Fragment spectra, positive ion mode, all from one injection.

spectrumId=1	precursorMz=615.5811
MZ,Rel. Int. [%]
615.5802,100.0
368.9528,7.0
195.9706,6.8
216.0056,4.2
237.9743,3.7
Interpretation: Reads as inorganic or metal-containing ion. A better scan would help confirm this. Estimated probability 0.78. Retention 11.8 min.

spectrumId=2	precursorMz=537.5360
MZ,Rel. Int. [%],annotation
282.2791,100.0,C18H36NO+
299.3046,17.6,C18H39N2O+
283.2831,16.5,
281.2964,13.3,
300.3089,4.7,
310.3136,1.7,
263.9573,1.6,
284.2891,1.4,
Interpretation: [M+H]+ of C34H68N2O2; a weak lead is N-[2-(hexadecanoylamino)ethyl]hexadecanamide, CCCCCCCCCCCCCCCC(=O)NCCNC(=O)CCCCCCCCCCCCCCC or something close to it. Estimated probability 0.68. Retention 11.9 min.
Ranked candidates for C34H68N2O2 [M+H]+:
  0.68 N-[2-(hexadecanoylamino)ethyl]hexadecanamide, CCCCCCCCCCCCCCCC(=O)NCCNC(=O)CCCCCCCCCCCCCCC
  0.32 not listed

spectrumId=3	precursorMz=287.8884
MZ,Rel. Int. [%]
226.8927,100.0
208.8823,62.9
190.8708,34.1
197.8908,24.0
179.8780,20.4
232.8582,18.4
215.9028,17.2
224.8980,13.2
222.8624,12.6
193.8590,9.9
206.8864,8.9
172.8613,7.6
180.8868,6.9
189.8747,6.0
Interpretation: Reads as inorganic or metal-containing ion. Estimated probability 0.80. Retention 13.3 min.

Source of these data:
Species: Coffea arabica
MS platform: maXis
This injection: extract: ethanol-water (19:1); method: C18 reverse phase UHPLC, maXis Impact HD, ESI positive; coffee form: ground; latitude and longitude as deposited: 32.87 N, 117.23 W; material: solid coffee (ground or whole beans)
Study: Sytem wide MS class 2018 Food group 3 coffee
